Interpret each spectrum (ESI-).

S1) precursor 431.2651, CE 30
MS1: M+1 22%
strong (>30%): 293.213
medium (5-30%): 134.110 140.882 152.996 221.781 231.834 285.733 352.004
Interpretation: Tentative composition C22H39O8-. (p = 0.51). Retention 1.5 min.
Peaks:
- 134.110 = C10H14-•
- 293.213 = C18H29O3-

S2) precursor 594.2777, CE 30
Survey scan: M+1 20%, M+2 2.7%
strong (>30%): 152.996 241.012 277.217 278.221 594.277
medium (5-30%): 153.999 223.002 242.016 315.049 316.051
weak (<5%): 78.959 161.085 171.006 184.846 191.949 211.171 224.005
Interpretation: The ion is C27H46O12P-. The selected precursor is its M+1 isotope peak. (p = 0.98). Retention 1.5 min.

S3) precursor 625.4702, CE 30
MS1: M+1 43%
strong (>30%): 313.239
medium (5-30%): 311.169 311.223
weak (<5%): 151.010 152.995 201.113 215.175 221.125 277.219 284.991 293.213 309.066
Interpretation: Ranked ion formulas (unconfirmed): C37H61N4O4- (score 0.17, explains 91%). Retention 1.4 min.

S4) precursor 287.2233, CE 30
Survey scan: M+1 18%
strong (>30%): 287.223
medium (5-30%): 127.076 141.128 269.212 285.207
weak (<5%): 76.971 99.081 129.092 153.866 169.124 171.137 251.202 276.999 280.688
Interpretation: Likely formula C16H32O4 ([M-H]-, ion C16H31O4-). Likely class: Fatty Acyls. (p = 0.96). Retention 1.4 min.
Ranked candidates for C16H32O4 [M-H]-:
- 7,8-dihydroxyhexadecanoic acid, CCCCCCCCC(O)C(O)CCCCCC(=O)O: 0.30
- 10,16-dihydroxyhexadecanoic acid, O=C(O)CCCCCCCCC(O)CCCCCCO: 0.11
- CCCCCC(O)C(O)CCCCCCCCC(=O)O (in silico): 0.04
- 7,16-dihydroxyhexadecanoic acid, O=C(O)CCCCCC(O)CCCCCCCCCO: 0.04
- not listed: 0.51
Peaks:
- 99.081 = C6H11O-
- 127.076 = C7H11O2-
- 129.092 = C7H13O2-
- 141.128 = C9H17O-
- 169.124 = C10H17O2-
- 251.202 = C16H27O2- (loss of 2 H2O)
- 269.212 = C16H29O3- (loss of H2O)
- 287.223 = precursor

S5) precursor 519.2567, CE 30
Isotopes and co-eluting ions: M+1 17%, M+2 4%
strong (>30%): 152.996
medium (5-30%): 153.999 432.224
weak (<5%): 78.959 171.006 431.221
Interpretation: Likely the lipid LPS 18:3 (C24H42NO9P, [M-H]-). The selected precursor is its M+1 isotope peak. (p = 0.89). Retention 1.4 min.

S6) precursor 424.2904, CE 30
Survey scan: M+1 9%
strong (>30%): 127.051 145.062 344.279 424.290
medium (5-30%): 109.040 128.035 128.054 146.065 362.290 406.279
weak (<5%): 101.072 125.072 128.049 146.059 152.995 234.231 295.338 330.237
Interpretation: Likely formula C23H40N2O5 ([M-H]-, ion C23H39N2O5-). The selected precursor is its M+1 isotope peak. (p = 0.81). Retention 1.4 min.

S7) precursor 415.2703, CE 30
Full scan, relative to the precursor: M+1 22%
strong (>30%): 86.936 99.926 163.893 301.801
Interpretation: Tentative composition C22H39O7-. Much of the strong signal is not assigned to this ion. Retention 1.5 min.

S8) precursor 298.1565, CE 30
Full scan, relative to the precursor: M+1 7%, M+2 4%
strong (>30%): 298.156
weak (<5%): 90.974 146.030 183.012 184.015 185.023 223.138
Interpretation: The ion is C16H25O3S-. The selected precursor is its M+1 isotope peak. Retention 1.5 min.

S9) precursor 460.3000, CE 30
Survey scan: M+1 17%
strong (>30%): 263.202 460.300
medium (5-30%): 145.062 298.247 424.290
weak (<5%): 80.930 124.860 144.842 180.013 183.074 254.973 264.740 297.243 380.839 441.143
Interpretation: The ion is C24H43O8-. The selected precursor is its M+1 isotope peak. Retention 1.4 min.

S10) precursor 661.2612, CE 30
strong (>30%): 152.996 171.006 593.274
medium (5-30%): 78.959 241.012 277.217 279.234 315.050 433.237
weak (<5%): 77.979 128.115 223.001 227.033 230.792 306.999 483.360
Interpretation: Likely the lipid LPI 18:3 (C27H47O12P, [M-H+HCOONa]-). This ion alone may not settle the call. (p = 0.87) The spectrum may be mixed. Retention 1.4 min.
Peaks:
- 78.959 = O3P-
- 277.217 = C18H29O2-
- 279.234 = C18H31O2-

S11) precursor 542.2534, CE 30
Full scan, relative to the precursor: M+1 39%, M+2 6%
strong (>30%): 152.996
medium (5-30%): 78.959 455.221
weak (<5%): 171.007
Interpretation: Tentatively the lipid LPS 20:5 (C26H42NO9P, [M-H]-). (p = 0.51). Retention 1.5 min.
Peaks:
- 78.959 = O3P-
- 152.996 = C3H6O5P-
- 171.007 = C3H8O6P-
- 455.221 = C23H36O7P- (loss of C3H5NO2)

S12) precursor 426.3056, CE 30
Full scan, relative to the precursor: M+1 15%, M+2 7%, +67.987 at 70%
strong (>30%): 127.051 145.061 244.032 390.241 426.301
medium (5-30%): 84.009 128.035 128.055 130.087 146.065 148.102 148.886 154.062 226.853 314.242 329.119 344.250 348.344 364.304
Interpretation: The ion is C23H41N2O5-. The selected precursor is its M+1 isotope peak. Retention 1.5 min.

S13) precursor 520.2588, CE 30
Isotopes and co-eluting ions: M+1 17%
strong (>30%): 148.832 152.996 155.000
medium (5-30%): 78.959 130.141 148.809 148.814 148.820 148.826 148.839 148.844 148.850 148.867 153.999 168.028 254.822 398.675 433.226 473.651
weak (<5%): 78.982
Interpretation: Tentatively the lipid LPS 18:3 (C24H42NO9P, [M-H]-). The selected precursor is its M+2 isotope peak. (p = 0.69). Retention 1.5 min.

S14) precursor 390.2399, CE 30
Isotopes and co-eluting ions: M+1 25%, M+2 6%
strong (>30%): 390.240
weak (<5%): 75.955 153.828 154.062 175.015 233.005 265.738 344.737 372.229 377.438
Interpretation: Tentative composition C21H32N3O4-. Retention 1.5 min.

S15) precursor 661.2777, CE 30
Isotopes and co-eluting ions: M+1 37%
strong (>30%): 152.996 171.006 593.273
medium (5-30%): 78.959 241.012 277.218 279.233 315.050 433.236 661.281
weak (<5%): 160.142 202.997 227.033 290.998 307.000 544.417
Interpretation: Ranked ion formulas (unconfirmed): C34H46O11P- (score 0.56, explains 94%). If right, neutral C34H47O11P, [M-H]-. Assuming C34H46O11P-: fragments: 279.233 C18H31O2-, 277.218 C18H29O2-, 241.012 C6H10O8P-, 171.006 C3H8O6P-, 152.996 C3H6O5P-, 78.959 O3P-. Retention 1.4 min.

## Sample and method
Source: Helicoverpa armigera
Acquired on: Thermo Fusion Tribrid Orbitrap
Study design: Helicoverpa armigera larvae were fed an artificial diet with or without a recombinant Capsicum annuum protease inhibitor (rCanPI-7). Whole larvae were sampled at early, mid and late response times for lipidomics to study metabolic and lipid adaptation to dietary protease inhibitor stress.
Run details: treatment: artificial diet with rCanPI-7 protease inhibitor; method: negative mode; material: whole larvae; medium: artificial diet; time: late response (48 h)
Data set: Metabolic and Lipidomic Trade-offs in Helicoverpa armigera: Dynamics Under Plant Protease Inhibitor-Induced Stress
